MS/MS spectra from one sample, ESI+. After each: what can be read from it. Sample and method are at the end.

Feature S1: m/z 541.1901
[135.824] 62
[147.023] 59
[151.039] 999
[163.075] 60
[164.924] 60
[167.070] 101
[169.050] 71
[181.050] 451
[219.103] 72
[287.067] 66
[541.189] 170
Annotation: Likely formula C23H34O13 ([M+Na]+, ion C23H34NaO13+). Another ion of the same compound would help confirm this. Elutes at 2.6 min.
Peak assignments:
- 541.189 = C23H34NaO13+ (precursor)
- 181.050 = C9H9O4+
- 169.050 = C8H9O4+
- 167.070 = C9H11O3+
- 163.075 = C10H11O2+
- 151.039 = C8H7O3+

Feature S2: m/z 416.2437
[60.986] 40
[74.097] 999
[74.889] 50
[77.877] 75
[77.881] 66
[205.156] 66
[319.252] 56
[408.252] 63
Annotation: Best ion formula, uncertain: C24H34NO5+. Elutes at 5.5 min.
Peak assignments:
- 74.097 = C4H12N+

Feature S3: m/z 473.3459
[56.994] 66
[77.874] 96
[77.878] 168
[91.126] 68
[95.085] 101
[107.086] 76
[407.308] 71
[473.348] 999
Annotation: Ion formula C24H50NaO7+; adduct and structure open. Another ion of the same compound would help confirm this. Elutes at 5.3 min.

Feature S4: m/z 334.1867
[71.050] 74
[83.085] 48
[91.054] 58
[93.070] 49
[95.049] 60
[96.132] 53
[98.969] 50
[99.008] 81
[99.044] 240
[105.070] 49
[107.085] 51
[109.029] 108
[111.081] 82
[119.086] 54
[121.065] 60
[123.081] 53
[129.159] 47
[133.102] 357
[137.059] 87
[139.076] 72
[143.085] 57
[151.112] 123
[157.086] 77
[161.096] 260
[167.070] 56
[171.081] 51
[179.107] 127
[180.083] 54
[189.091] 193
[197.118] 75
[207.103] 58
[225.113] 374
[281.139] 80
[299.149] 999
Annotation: A weak lead: MG 12:3;O3, C15H24O7, [M+NH4]+. Elutes at 3.2 min.
Peak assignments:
- 299.149 = C15H23O6+
- 281.139 = C15H21O5+
- 225.113 = C12H17O4+
- 207.103 = C12H15O3+
- 197.118 = C11H17O3+
- 189.091 = C12H13O2+
- 179.107 = C11H15O2+
- 171.081 = C12H11O+
- 167.070 = C9H11O3+
- 161.096 = C11H13O+
- 157.086 = C8H13O3+
- 151.112 = C10H15O+
- 143.085 = C11H11+
- 139.076 = C8H11O2+
- 137.059 = C8H9O2+
- 133.102 = C10H13+
- 121.065 = C8H9O+
- 119.086 = C9H11+
- 111.081 = C7H11O+
- 109.029 = C6H5O2+
- 107.085 = C8H11+
- 105.070 = C8H9+
- 99.044 = C5H7O2+
- 99.008 = C4H3O3+
- 95.049 = C6H7O+
- 93.070 = C7H9+
- 91.054 = C7H7+
- 83.085 = C6H11+
- 71.050 = C4H7O+

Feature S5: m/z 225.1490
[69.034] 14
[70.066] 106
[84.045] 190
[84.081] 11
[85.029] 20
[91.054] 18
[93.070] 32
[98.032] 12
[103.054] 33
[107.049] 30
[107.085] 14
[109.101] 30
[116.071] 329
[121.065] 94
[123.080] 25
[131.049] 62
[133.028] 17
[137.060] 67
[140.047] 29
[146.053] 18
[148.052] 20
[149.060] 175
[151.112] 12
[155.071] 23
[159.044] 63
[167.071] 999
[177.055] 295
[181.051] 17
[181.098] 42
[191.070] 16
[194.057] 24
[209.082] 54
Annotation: Small ions: 167.071 C9H11O3+, 137.060 C8H9O2+, 121.065 C8H9O+. No confident formula. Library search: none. Elutes at 0.3 min.

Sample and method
Organism: Homo sapiens
Mass spectrometer: Q Exactive
Material: skin swab
Data set: Pharm vs Control Skin study
